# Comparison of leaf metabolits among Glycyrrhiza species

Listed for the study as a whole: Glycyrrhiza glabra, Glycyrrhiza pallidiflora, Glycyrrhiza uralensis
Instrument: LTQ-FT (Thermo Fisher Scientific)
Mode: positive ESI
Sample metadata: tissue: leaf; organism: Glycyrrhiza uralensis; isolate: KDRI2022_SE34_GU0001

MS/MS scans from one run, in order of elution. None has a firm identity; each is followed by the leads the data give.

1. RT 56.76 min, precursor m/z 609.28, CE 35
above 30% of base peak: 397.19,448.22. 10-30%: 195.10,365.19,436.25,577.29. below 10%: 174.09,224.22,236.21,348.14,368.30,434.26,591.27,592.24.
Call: Tentatively Reserpine, COC(=O)C1C2CC3c4[nH]c5cc(OC)ccc5c4CCN3CC2CC(OC(=O)c2cc(OC)c(OC)c(OC)c2)C1OC (C33H40N2O9, [M+H]+). This spectrum alone may not be enough to confirm it. (p = 0.50).
Structure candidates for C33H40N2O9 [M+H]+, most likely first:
Reserpine, COC(=O)C1C2CC3c4[nH]c5cc(OC)ccc5c4CCN3CC2CC(OC(=O)c2cc(OC)c(OC)c(OC)c2)C1OC 50%
Methoserpidine, COC(=O)C1C2CC3c4[nH]c5ccc(OC)cc5c4CCN3CC2CC(OC(=O)c2cc(OC)c(OC)c(OC)c2)C1OC 7%
none of these 43%

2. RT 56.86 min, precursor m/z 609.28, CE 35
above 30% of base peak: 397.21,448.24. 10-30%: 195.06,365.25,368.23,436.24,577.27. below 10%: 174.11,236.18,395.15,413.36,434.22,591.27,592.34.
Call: Tentative composition C33H41N2O9+. This spectrum alone may not be enough to confirm it. (p = 0.75).
Structure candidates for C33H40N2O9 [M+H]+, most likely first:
Reserpine, COC(=O)C1C2CC3c4[nH]c5cc(OC)ccc5c4CCN3CC2CC(OC(=O)c2cc(OC)c(OC)c(OC)c2)C1OC 57%
Methoserpidine, COC(=O)C1C2CC3c4[nH]c5ccc(OC)cc5c4CCN3CC2CC(OC(=O)c2cc(OC)c(OC)c(OC)c2)C1OC 7%
none of these 36%

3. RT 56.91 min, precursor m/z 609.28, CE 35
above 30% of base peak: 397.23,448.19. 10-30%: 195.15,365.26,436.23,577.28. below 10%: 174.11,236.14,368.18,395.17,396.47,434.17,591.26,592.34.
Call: Tentative composition C33H41N2O9+. This spectrum alone may not be enough to confirm it. (p = 0.75).
Structure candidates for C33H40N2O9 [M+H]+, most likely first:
Reserpine, COC(=O)C1C2CC3c4[nH]c5cc(OC)ccc5c4CCN3CC2CC(OC(=O)c2cc(OC)c(OC)c(OC)c2)C1OC 57%
Methoserpidine, COC(=O)C1C2CC3c4[nH]c5ccc(OC)cc5c4CCN3CC2CC(OC(=O)c2cc(OC)c(OC)c(OC)c2)C1OC 7%
none of these 36%

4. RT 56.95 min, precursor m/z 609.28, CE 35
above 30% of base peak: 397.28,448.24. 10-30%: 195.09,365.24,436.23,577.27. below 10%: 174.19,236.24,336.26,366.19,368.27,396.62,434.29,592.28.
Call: Tentatively Reserpine, COC(=O)C1C2CC3c4[nH]c5cc(OC)ccc5c4CCN3CC2CC(OC(=O)c2cc(OC)c(OC)c(OC)c2)C1OC (C33H40N2O9, [M+H]+). This spectrum alone may not be enough to confirm it. (p = 0.51).
Structure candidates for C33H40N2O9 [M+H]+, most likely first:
Reserpine, COC(=O)C1C2CC3c4[nH]c5cc(OC)ccc5c4CCN3CC2CC(OC(=O)c2cc(OC)c(OC)c(OC)c2)C1OC 51%
Methoserpidine, COC(=O)C1C2CC3c4[nH]c5ccc(OC)cc5c4CCN3CC2CC(OC(=O)c2cc(OC)c(OC)c(OC)c2)C1OC 7%
none of these 42%

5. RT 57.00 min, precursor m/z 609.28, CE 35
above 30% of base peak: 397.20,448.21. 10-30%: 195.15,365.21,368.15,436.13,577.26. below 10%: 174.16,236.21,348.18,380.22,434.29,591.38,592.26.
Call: Tentative composition C33H41N2O9+. This spectrum alone may not be enough to confirm it. (p = 0.74).
Structure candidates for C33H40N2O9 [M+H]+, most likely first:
Reserpine, COC(=O)C1C2CC3c4[nH]c5cc(OC)ccc5c4CCN3CC2CC(OC(=O)c2cc(OC)c(OC)c(OC)c2)C1OC 51%
Methoserpidine, COC(=O)C1C2CC3c4[nH]c5ccc(OC)cc5c4CCN3CC2CC(OC(=O)c2cc(OC)c(OC)c(OC)c2)C1OC 6%
none of these 43%
